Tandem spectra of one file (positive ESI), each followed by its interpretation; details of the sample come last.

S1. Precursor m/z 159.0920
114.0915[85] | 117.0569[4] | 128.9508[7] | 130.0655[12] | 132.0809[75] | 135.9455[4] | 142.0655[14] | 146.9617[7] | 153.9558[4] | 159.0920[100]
The ion is C10H11N2+. Retention 64 s.
Peaks:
  159.0920 C10H11N2+ precursor
  142.0655 C10H8N+ (loss of NH3)
  132.0809 C9H10N+ (loss of HCN)
  130.0655 C9H8N+ (loss of CH3N)

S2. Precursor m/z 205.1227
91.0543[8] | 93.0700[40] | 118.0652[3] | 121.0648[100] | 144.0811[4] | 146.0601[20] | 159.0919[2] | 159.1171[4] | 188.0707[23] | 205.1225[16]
The ion is C13H17O2+. This scan alone may not settle the call. Retention 88 s.
Peaks:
  205.1225 C13H17O2+ precursor
  159.1171 C12H15+ (loss of CH2O2)
  121.0648 C8H9O+ (loss of C5H8O)
  93.0700 C7H9+
  91.0543 C7H7+

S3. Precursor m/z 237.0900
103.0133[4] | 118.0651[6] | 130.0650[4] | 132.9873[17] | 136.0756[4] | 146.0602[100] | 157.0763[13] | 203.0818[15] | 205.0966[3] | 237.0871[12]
C11H13N2O4+; most likely C11H12N2O4 as [M+H]+. No structure assigned. Retention 32 s.
Peaks:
  237.0871 C11H13N2O4+ precursor
  157.0763 C10H9N2+ (loss of CH4O4)
  146.0602 C9H8NO+ (loss of C2H5NO3)
  130.0650 C9H8N+
  118.0651 C8H8N+
Ranked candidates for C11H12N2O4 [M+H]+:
  Formylkynurenine, NC(CC(=O)c1ccccc1NC=O)C(=O)O (10%)
  something else (90%)

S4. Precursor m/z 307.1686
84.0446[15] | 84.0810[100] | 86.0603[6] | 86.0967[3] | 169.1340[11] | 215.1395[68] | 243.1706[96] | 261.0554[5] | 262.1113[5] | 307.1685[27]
Candidate ion formulas, none certain: C13H27N2O4S+ (score 0.73, explains 95%). If right, neutral C13H26N2O4S, [M+H]+. Assuming C13H27N2O4S+: assigned ions: 262.1113 C11H20NO4S+, 243.1706 C12H23N2O3+, 215.1395 C10H19N2O3+, 169.1340 C9H17N2O+, 86.0603 C4H8NO+, 84.0810 C5H10N+, 84.0446 C4H6NO+. Retention 67 s.

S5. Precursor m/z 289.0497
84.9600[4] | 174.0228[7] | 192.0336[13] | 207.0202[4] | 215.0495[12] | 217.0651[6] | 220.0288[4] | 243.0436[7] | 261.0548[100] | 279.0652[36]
Mass differences fit CO to 261.0548, C2H2O3 to 215.0495. Retention 67 s.

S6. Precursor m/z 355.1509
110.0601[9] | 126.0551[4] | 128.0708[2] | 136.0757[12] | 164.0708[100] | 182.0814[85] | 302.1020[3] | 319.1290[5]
Ion formula probably C16H23N2O7+. Another ion of the same compound would help confirm this. Retention 43 s.
Peaks:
  319.1290 C16H19N2O5+ (loss of 2 H2O)
  182.0814 C9H12NO3+
  164.0708 C9H10NO2+
  136.0757 C8H10NO+
  110.0601 C6H8NO+

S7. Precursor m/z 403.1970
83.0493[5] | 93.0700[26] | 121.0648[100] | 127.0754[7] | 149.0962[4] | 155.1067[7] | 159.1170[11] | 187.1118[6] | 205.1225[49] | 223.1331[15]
C19H31O9+; most likely C19H30O9 as [M+H]+. No structure assigned. Retention 87 s.
Peaks:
  223.1331 C13H19O3+
  205.1225 C13H17O2+
  187.1118 C13H15O+
  159.1170 C12H15+
  155.1067 C9H15O2+
  127.0754 C7H11O2+
  121.0648 C8H9O+
  93.0700 C7H9+
  83.0493 C5H7O+

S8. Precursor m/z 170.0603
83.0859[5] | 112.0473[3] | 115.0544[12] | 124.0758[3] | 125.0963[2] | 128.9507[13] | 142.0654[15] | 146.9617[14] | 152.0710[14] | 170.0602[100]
The ion is C11H8NO+. Retention 64 s.

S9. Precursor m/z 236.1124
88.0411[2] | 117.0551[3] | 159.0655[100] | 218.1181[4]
Likely triacetin, CC(=O)OCC(COC(C)=O)OC(C)=O or a close isomer (C9H14O6, [M+NH4]+). Retention 37 s.
Peaks:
  159.0655 C7H11O4+ (loss of C2H7NO2)
Ranked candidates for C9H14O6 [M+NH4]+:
  triacetin, CC(=O)OCC(COC(C)=O)OC(C)=O (45%)
  something else (55%)

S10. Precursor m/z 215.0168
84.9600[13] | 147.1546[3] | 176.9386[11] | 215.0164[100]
Likely inorganic or metal-containing ion. This scan alone may not settle the call. Retention 47 s.

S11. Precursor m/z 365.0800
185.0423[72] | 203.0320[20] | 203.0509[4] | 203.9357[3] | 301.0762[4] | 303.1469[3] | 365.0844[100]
Candidate ion formulas, none certain: C10H18N2NaO11+ (score 0.09, explains 83%). Retention 68 s.

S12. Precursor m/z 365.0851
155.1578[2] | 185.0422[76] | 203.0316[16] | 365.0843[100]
C15H18NaO9+; most likely C15H18O9 as [M+Na]+. No structure assigned. Retention 78 s.
Peaks:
  365.0843 C15H18NaO9+ precursor
  203.0316 C9H8NaO4+
  185.0422 C6H10NaO5+
Ranked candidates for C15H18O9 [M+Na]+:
  Caffeic acid 3-glucoside, O=C(O)C=Cc1ccc(O)c(OC2OC(CO)C(O)C(O)C2O)c1 (7%)
  Glucocaffeic acid, O=C(O)C=Cc1ccc(OC2OC(CO)C(O)C(O)C2O)c(O)c1 (4%)
  O=C(O)C(=Cc1ccc(O)cc1)OC1OC(CO)C(O)C(O)C1O (3%)
  something else (86%)

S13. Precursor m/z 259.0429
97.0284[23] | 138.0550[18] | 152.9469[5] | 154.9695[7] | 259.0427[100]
The ion is C8H12NaO8+. Another ion of the same compound would help confirm this. Retention 36 s.

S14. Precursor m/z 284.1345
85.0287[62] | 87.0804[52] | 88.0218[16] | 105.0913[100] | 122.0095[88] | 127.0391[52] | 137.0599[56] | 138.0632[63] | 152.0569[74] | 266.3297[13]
Small ions: 105.0913 C5H13O2+, 87.0804 C5H11O+. Retention 32 s.

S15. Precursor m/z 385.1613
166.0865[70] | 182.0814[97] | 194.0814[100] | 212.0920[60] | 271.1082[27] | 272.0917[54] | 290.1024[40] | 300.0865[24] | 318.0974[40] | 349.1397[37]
Ion formula probably C17H25N2O8+. Another ion of the same compound would help confirm this. Retention 33 s.
Peaks:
  349.1397 C17H21N2O6+ (loss of 2 H2O)
  318.0974 C16H16NO6+ (loss of CH9NO2)
  300.0865 C16H14NO5+ (loss of CH11NO3)
  290.1024 C15H16NO5+ (loss of C2H9NO3)
  272.0917 C15H14NO4+
  271.1082 C15H15N2O3+
  212.0920 C10H14NO4+
  194.0814 C10H12NO3+
  182.0814 C9H12NO3+
  166.0865 C9H12NO2+

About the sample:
Source: Cucumis melo (melon)
MS platform: Q Exactive
Material: leaves
Treatment: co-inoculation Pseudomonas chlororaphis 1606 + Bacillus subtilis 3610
Time: 5 days
Study: bacterized leaves
